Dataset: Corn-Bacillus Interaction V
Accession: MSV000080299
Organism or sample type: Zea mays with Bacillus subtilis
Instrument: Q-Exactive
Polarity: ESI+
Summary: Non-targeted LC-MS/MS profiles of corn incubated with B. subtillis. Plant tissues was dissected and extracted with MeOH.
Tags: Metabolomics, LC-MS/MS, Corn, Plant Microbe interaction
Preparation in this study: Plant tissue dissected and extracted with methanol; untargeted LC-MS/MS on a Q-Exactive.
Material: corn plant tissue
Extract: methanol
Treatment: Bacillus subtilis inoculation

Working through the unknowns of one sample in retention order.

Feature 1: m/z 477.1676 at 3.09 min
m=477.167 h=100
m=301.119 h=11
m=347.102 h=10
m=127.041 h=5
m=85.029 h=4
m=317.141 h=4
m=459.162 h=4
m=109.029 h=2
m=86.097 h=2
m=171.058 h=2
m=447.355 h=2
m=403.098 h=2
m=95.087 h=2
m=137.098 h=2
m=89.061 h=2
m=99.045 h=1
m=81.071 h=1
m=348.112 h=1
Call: By mass alone: 99.045 C5H7O2+, 86.097 C5H12N+, 81.071 C6H9+. Commonly read as 86.097 (leucine or isoleucine immonium), though other structures fit. Formula: undetermined. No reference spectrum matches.

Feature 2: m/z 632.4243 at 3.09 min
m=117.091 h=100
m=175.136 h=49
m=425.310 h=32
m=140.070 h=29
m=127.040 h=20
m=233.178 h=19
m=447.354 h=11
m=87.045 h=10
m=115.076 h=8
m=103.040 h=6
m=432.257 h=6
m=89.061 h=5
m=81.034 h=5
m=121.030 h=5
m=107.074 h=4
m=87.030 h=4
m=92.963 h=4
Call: By mass alone: 117.091 C6H13O2+, 87.045 C4H7O2+, 81.034 C5H5O+. Formula: undetermined. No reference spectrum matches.

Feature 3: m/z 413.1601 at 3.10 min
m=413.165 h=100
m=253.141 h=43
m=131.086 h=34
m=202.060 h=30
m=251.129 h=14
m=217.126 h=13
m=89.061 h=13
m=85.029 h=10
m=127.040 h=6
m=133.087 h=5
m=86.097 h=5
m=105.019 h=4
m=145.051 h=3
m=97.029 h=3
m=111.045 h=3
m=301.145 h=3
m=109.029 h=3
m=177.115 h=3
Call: By mass alone: 131.086 C10H11+, 127.040 C6H7O3+, 105.019 C3H5O4+, 86.097 C5H12N+. Formula: undetermined. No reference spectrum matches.

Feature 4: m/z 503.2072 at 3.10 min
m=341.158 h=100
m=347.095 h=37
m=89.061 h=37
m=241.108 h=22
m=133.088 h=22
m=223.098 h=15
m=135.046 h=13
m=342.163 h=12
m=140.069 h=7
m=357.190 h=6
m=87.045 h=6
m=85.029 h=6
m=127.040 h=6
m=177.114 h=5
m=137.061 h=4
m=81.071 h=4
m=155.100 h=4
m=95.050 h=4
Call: By mass alone: 87.045 C4H7O2+, 85.029 C4H5O2+. Formula: undetermined. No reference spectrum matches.

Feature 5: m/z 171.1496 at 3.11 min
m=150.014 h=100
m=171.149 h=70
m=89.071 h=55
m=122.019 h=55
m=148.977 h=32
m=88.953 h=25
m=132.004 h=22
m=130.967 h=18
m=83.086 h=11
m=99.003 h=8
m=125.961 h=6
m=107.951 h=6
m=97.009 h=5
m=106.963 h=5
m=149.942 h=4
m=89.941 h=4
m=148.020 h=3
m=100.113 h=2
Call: Best ion formula, uncertain: C9H19N2O+. This spectrum alone may not be enough to confirm it. Much of the strong signal is not assigned to this ion.

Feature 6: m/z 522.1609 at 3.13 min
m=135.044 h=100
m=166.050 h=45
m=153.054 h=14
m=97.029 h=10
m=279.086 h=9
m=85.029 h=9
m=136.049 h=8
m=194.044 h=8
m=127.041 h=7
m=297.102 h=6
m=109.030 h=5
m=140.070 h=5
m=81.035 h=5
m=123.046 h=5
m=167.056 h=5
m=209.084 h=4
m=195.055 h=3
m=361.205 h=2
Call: By mass alone: 97.029 C5H5O2+, 85.029 C4H5O2+. Formula: undetermined. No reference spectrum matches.

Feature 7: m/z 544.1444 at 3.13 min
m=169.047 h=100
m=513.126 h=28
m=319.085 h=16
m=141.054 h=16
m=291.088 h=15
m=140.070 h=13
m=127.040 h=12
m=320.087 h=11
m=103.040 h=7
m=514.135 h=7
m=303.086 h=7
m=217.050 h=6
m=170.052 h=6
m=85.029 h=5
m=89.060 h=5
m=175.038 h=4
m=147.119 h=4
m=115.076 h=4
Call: Best ion formula, uncertain: C26H26NO12+. A better scan would help confirm this.

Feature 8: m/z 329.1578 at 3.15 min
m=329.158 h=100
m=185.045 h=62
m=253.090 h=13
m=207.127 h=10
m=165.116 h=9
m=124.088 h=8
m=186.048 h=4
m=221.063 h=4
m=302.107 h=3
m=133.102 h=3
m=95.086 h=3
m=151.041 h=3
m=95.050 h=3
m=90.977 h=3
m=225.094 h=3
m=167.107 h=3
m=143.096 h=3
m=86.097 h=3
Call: Likely formula C14H26O7 ([M+Na]+, ion C14H26NaO7+).

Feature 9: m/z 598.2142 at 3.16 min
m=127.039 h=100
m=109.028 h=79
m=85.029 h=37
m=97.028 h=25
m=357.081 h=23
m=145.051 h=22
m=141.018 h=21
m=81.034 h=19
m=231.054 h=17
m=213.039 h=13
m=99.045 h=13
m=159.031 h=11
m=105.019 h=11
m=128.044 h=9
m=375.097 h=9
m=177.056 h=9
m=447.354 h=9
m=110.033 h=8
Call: By mass alone: 127.039 C6H7O3+, 109.028 C6H5O2+, 97.028 C5H5O2+, 85.029 C4H5O2+, 81.034 C5H5O+. Formula: undetermined. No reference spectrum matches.

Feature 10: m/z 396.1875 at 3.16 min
m=127.039 h=100 [C6H7O3+]
m=85.029 h=89 [C4H5O2+]
m=97.028 h=61 [C5H5O2+]
m=105.018 h=59 [C3H5O4+]
m=109.028 h=41 [C6H5O2+]
m=145.050 h=39 [C6H9O4+]
m=159.029 h=32 [C6H7O5+]
m=235.130 h=28
m=99.044 h=22 [C5H7O2+]
m=108.044 h=19
m=87.008 h=19 [C3H3O3+]
m=231.049 h=17
m=81.034 h=13 [C5H5O+]
m=126.057 h=12
m=109.102 h=11 [C8H13+]
m=128.044 h=11
m=147.118 h=8
m=81.071 h=5 [C6H9+]
Call: Likely formula C16H26O10 ([M+NH4]+, ion C16H30NO10+).
Candidates for C16H26O10 [M+NH4]+, with the chance of each: CCCCCCC(=O)OC1OC(COC(=O)CC(=O)O)C(O)C(O)C1O (in silico) (0.15); none of these (0.85)

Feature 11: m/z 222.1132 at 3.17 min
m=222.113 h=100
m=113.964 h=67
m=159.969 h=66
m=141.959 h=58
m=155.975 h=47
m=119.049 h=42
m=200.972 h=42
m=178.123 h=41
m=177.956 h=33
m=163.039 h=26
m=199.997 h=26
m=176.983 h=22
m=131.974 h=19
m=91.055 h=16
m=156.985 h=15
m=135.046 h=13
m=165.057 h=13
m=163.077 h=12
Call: The ion is C12H16NO3+. A better scan would help confirm this. Much of the strong signal is not assigned to this ion.

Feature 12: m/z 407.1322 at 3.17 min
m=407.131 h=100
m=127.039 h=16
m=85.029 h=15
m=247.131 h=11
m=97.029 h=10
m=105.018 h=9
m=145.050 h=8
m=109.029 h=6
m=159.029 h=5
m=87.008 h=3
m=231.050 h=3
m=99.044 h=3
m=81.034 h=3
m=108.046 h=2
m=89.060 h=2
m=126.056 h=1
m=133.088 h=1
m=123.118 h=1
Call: By mass alone: 127.039 C6H7O3+, 109.029 C6H5O2+, 105.018 C3H5O4+, 99.044 C5H7O2+, 97.029 C5H5O2+, 89.060 C4H9O2+, 87.008 C3H3O3+, 85.029 C4H5O2+, 81.034 C5H5O+. Ranked ion formulas (unconfirmed): C14H24N4O8P+ 0.15. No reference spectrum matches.

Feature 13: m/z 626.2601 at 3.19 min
m=209.081 h=100 [C11H13O4+]
m=149.060 h=44 [C9H9O2+]
m=177.055 h=36 [C10H9O3+]
m=181.086 h=30 [C10H13O3+]
m=121.065 h=18 [C8H9O+]
m=147.044 h=16 [C9H7O2+]
m=210.084 h=15
m=93.034 h=14 [C6H5O+]
m=153.091 h=13 [C9H13O2+]
m=106.042 h=12 [C7H6O+•]
m=369.133 h=10 [C21H21O6+]
m=125.061 h=7
m=401.166 h=6
m=85.029 h=5 [C4H5O2+]
m=127.040 h=3
m=191.073 h=3
m=370.144 h=3
m=182.092 h=2
Call: Best ion formula, uncertain: C33H40NO11+.

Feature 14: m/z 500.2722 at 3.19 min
m=85.029 h=100 [C4H5O2+]
m=145.050 h=68 [C6H9O4+]
m=127.039 h=42 [C6H7O3+]
m=97.029 h=27 [C5H5O2+]
m=89.061 h=21 [C4H9O2+]
m=140.070 h=14
m=147.046 h=11
m=109.030 h=11
m=163.063 h=10
m=133.086 h=7 [C6H13O3+]
m=447.353 h=6
m=177.114 h=5
m=146.054 h=4
m=81.034 h=4 [C5H5O+]
m=91.040 h=4
m=107.087 h=3
m=86.097 h=3
m=99.045 h=3
Call: Likely formula C21H38O12 ([M+NH4]+, ion C21H42NO12+).

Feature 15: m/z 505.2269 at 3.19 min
m=505.225 h=100 [C21H38NaO12+ (precursor)]
m=347.095 h=68 [C12H20NaO10+]
m=119.086 h=8 [C9H11+]
m=140.070 h=7
m=348.104 h=7
m=127.040 h=6 [C6H7O3+]
m=85.029 h=5 [C4H5O2+]
m=81.071 h=5 [C6H9+]
m=123.118 h=5
m=203.181 h=5
m=105.071 h=5 [C8H9+]
m=109.103 h=5
m=121.102 h=5 [C9H13+]
m=107.087 h=4 [C8H11+]
m=95.086 h=4 [C7H11+]
m=246.257 h=4
m=97.029 h=4 [C5H5O2+]
m=86.097 h=3
Call: Likely formula C21H38O12 ([M+Na]+, ion C21H38NaO12+).

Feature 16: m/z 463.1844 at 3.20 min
m=463.184 h=100 [C24H28N2NaO6+ (precursor)]
m=127.041 h=10
m=121.103 h=8
m=85.029 h=8 [C4H5O2+]
m=181.125 h=8
m=81.071 h=4 [C6H9+]
m=123.118 h=4 [C9H15+]
m=107.086 h=4 [C8H11+]
m=97.066 h=3 [C6H9O+]
m=105.071 h=3 [C8H9+]
m=95.086 h=3 [C7H11+]
m=199.135 h=3 [C14H17N+•]
m=267.199 h=3 [C19H25N+•]
m=97.030 h=3
m=86.097 h=3 [C5H12N+]
m=163.149 h=3 [C12H19+]
m=303.124 h=3
m=89.060 h=3
Call: The ion is C24H28N2NaO6+. Class: Cinnamic acids and derivatives. This ion alone may not settle the call.

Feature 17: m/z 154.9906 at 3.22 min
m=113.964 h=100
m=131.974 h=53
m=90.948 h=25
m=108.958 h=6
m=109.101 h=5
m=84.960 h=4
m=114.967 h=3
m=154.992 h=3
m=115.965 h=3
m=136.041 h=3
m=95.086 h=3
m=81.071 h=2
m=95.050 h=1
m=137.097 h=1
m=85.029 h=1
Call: Reads as iron adduct ion (FeC4H7N2O+).

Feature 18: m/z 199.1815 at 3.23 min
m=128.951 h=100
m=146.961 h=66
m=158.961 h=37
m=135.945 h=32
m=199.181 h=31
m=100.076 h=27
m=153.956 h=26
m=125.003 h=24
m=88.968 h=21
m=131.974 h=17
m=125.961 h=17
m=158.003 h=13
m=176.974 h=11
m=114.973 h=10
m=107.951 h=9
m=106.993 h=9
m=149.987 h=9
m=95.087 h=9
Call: Best ion formula, uncertain: C11H23N2O+. This spectrum alone may not be enough to confirm it. Much of the strong signal is not assigned to this ion.

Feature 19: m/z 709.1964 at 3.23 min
m=709.195 h=100 [C30H38NaO18+ (precursor)]
m=177.055 h=31 [C10H9O3+]
m=403.100 h=26 [C18H20NaO9+]
m=199.037 h=25 [C10H8NaO3+]
m=167.031 h=20 [C6H8NaO4+]
m=329.084 h=16 [C12H18NaO9+]
m=259.057 h=10 [C12H12NaO5+]
m=145.029 h=7 [C9H5O2+]
m=404.104 h=6
m=209.042 h=5 [C8H10NaO5+]
m=421.118 h=3 [C13H25O15+]
m=200.043 h=3
m=178.061 h=3
m=127.041 h=3
m=330.093 h=2
m=168.036 h=1
m=109.029 h=1
m=89.060 h=1
Call: [M+Na]+ of C30H38O18; a weak lead is COc1cc(C=CC(=O)OC2C(O)C(CO)OC2(COC(C)=O)OC2OC(COC(C)=O)C(O)C(OC(C)=O)C2OC(C)=O)ccc1O or something close to it. Class: Carboxylic acids and derivatives.

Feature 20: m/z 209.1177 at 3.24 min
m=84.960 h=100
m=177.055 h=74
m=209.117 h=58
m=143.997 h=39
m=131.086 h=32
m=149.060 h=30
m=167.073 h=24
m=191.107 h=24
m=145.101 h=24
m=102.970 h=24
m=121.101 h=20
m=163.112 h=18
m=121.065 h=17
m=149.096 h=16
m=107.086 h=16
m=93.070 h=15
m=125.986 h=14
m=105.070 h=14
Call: The ion is C12H17O3+.

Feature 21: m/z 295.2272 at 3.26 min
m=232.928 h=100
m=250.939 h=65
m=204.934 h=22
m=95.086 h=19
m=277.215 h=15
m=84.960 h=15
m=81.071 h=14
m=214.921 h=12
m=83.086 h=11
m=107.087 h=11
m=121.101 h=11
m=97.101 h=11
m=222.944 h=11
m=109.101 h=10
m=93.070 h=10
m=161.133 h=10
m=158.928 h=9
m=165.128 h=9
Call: Best ion formula, uncertain: C18H31O3+. Much of the strong signal is not assigned to this ion.

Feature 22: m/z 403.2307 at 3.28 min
m=403.231 h=100 [C18H36NaO8+ (precursor)]
m=331.209 h=88 [C15H32NaO6+]
m=105.070 h=30 [C8H9+]
m=332.211 h=19
m=121.066 h=12
m=177.056 h=8
m=93.071 h=6 [C7H9+]
m=207.141 h=4
m=331.173 h=4 [C14H28NaO7+]
m=95.086 h=4 [C7H11+]
m=85.029 h=4 [C4H5O2+]
m=123.081 h=4 [C8H11O+]
m=81.071 h=4 [C6H9+]
m=385.057 h=4
m=135.119 h=3
m=357.059 h=3
m=166.053 h=3
m=250.943 h=3
Call: Likely formula C18H36O8 ([M+Na]+, ion C18H36NaO8+).
Candidates for C18H36O8 [M+Na]+, with the chance of each: CCC(C)COCCOCCOCCOCCOCCOCCC(=O)O (0.43); CCCCCOCCOCCOCCOCCOCCOCCC(=O)O (0.28); CC(O)COC(C)COC(C)COC(C)COC(C)COCCC(=O)O (0.03); none of these (0.26)

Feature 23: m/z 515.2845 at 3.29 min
m=353.230 h=100 [C18H34NaO5+]
m=515.283 h=63 [C24H44NaO10+ (precursor)]
m=177.055 h=32 [C10H9O3+]
m=354.233 h=26
m=140.068 h=9
m=103.040 h=7 [C4H7O3+]
m=145.031 h=6
m=85.029 h=6 [C4H5O2+]
m=178.061 h=5
m=127.041 h=5
m=145.052 h=4
m=87.045 h=2
m=301.220 h=2
m=109.030 h=2
m=303.089 h=2
m=347.100 h=2
m=89.060 h=2
m=355.241 h=1
Call: Best ion formula, uncertain: C24H44NaO10+. A better scan would help confirm this.

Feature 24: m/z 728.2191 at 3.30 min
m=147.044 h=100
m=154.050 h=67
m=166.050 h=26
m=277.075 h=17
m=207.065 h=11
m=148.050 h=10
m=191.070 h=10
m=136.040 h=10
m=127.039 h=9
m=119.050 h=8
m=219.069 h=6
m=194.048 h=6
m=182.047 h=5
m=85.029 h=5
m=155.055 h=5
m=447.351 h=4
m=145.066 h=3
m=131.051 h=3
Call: By mass alone: 154.050 C7H8NO3+, 127.039 C6H7O3+, 85.029 C4H5O2+. Formula: undetermined. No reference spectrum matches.

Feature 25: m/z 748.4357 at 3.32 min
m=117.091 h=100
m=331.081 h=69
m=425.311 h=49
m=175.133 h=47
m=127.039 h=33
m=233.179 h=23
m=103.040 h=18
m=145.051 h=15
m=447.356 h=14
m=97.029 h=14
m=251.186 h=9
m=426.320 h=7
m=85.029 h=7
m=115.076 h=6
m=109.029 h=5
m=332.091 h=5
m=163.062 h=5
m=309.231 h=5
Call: By mass alone: 127.039 C6H7O3+, 117.091 C6H13O2+, 109.029 C6H5O2+, 85.029 C4H5O2+. Formula: undetermined. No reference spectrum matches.
